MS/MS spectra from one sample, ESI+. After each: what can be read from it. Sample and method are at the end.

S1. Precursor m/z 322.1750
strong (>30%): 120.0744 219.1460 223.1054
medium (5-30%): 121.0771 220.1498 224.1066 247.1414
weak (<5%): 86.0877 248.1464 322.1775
Ion formula probably C16H24N3O4+. A better scan would help confirm this. Much of the strong signal is not assigned to this ion. Elutes at 1.0 min.

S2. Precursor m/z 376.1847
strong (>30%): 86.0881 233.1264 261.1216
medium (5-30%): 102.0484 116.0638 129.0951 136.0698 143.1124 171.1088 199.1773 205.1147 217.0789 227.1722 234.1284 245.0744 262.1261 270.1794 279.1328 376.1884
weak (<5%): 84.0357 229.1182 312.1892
Likely formula C19H25N3O5 ([M+H]+, ion C19H26N3O5+). A better scan would help confirm this. Elutes at 0.9 min.
Ranked candidates for C19H25N3O5 [M+H]+: Pro-Tyr-Pro, O=C(NC(Cc1ccc(O)cc1)C(=O)N1CCCC1C(=O)O)C1CCCN1: 0.14; something else: 0.86

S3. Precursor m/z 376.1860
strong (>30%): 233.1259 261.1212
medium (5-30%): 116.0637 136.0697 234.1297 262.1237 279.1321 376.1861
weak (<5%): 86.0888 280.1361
Likely Pro-Tyr-Pro, O=C(NC(Cc1ccc(O)cc1)C(=O)N1CCCC1C(=O)O)C1CCCN1 or a close isomer (C19H25N3O5, [M+H]+). Elutes at 1.0 min.
Ranked candidates for C19H25N3O5 [M+H]+: Pro-Tyr-Pro, O=C(NC(Cc1ccc(O)cc1)C(=O)N1CCCC1C(=O)O)C1CCCN1: 0.71; something else: 0.29

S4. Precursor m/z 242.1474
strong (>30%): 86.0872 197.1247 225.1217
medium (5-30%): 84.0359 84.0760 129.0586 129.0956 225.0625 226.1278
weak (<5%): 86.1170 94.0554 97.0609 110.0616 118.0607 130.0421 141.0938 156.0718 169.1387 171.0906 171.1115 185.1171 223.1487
Likely formula C11H19N3O3 ([M+H]+, ion C11H20N3O3+). Much of the strong signal is not assigned to this ion. Elutes at 1.1 min.

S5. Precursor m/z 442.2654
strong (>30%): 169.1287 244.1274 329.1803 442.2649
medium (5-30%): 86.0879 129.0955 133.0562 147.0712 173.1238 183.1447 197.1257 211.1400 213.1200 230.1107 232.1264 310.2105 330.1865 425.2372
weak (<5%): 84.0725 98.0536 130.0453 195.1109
Likely formula C20H35N5O6 ([M+H]+, ion C20H36N5O6+). Elutes at 1.0 min.

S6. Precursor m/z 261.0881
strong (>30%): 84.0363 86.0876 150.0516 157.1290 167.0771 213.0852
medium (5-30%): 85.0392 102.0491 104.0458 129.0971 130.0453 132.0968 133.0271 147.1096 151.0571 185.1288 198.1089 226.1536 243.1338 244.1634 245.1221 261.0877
Ion formula probably C10H17N2O4S+. Elutes at 0.9 min.

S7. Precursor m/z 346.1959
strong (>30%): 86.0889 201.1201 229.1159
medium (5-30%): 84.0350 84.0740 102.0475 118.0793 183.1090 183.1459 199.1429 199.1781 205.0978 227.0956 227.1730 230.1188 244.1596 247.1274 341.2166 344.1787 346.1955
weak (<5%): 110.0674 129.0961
Likely formula C15H27N3O6 ([M+H]+, ion C15H28N3O6+). Elutes at 1.1 min.

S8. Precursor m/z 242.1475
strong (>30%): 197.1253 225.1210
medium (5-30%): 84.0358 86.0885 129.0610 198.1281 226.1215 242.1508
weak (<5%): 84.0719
Likely formula C11H19N3O3 ([M+H]+, ion C11H20N3O3+). Much of the strong signal is not assigned to this ion. Elutes at 1.0 min.

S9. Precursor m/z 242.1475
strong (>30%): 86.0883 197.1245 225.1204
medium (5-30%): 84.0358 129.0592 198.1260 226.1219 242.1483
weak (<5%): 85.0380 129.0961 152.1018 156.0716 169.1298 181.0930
Losses from the precursor: NH3 to 225.1204, CH3NO to 197.1245. Elutes at 1.0 min.

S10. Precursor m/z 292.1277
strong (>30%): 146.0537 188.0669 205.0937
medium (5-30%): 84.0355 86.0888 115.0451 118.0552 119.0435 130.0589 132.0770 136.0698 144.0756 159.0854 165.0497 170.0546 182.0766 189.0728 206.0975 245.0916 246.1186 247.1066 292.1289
Likely formula C14H17N3O4 ([M+H]+, ion C14H18N3O4+). Much of the strong signal is not assigned to this ion. Elutes at 1.1 min.

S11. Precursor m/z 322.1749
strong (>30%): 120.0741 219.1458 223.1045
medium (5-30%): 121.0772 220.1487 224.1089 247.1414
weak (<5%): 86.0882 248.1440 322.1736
Ion formula probably C16H24N3O4+. A better scan would help confirm this. Much of the strong signal is not assigned to this ion. Elutes at 1.1 min.

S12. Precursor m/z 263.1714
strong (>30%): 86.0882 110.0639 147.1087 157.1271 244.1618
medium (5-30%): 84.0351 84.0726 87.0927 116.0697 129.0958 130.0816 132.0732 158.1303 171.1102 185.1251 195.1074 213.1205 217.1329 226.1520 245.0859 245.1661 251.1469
Losses from the precursor: C6H6 to 185.1251. By mass alone: 116.0697 C5H10NO2+. Elutes at 1.0 min.

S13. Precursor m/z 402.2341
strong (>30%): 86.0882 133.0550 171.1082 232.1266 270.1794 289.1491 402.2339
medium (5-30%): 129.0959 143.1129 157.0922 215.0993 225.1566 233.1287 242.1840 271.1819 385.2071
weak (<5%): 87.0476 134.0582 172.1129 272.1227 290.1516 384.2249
Likely formula C17H31N5O6 ([M+H]+, ion C17H32N5O6+). Elutes at 0.9 min.

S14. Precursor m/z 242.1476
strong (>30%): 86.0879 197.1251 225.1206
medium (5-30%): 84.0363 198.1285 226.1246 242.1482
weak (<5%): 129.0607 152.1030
Ion formula probably C6H20N5O5+. May be an in-source fragment. Elutes at 1.1 min.

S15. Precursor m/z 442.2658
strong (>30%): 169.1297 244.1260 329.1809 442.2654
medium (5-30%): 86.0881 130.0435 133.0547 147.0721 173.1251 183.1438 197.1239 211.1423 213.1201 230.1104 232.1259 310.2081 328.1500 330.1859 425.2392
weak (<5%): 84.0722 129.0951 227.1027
Likely formula C20H35N5O6 ([M+H]+, ion C20H36N5O6+). Elutes at 0.9 min.

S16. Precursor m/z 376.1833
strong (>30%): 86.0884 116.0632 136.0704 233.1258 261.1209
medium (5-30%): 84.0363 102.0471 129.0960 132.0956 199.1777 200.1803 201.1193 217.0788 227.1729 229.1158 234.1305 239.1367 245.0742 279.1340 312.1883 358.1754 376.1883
Likely formula C19H25N3O5 ([M+H]+, ion C19H26N3O5+). A better scan would help confirm this. Elutes at 0.9 min.
Ranked candidates for C19H25N3O5 [M+H]+: Pro-Tyr-Pro, O=C(NC(Cc1ccc(O)cc1)C(=O)N1CCCC1C(=O)O)C1CCCN1: 0.14; something else: 0.86

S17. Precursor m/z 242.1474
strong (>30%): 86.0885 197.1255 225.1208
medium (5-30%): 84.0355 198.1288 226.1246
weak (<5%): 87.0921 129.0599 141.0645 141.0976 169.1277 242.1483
Losses from the precursor: NH3 to 225.1208, CH3NO to 197.1255. Elutes at 1.1 min.

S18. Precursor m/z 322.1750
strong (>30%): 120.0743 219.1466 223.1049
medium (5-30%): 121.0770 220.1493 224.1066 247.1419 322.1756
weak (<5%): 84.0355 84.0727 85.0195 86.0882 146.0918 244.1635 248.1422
Ion formula C16H24N3O4+; adduct and structure open. A better scan would help confirm this. Much of the strong signal is not assigned to this ion. Elutes at 1.1 min.

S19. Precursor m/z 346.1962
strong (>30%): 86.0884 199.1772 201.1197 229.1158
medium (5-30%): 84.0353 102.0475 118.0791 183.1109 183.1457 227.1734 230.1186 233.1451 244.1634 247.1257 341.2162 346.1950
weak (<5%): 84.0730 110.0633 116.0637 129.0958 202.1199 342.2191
Likely formula C15H27N3O6 ([M+H]+, ion C15H28N3O6+). Elutes at 1.1 min.

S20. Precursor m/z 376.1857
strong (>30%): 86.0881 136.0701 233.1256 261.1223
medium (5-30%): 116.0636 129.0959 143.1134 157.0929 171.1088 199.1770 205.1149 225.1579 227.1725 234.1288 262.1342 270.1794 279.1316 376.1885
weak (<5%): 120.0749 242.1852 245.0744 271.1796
Ion formula C19H26N3O5+; adduct and structure open. A better scan would help confirm this. Elutes at 0.9 min.

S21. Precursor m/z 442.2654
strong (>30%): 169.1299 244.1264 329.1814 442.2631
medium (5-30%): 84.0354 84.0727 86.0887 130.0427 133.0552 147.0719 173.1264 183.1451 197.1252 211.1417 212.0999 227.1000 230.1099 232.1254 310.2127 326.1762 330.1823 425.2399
Likely formula C20H35N5O6 ([M+H]+, ion C20H36N5O6+). Elutes at 0.9 min.

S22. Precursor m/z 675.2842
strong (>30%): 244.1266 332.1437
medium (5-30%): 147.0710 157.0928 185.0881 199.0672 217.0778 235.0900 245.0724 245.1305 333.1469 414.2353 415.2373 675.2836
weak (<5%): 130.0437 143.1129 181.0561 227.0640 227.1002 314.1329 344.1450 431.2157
Likely formula C27H42N6O14 ([M+H]+, ion C27H43N6O14+). Class: Polypeptides. A better scan would help confirm this. Elutes at 1.0 min.

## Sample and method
Mass spectrometer: maXis
Method: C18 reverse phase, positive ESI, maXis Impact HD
Run type: blank
Data set: HMP cultures full set
Keywords: bacteria, cultures, gut
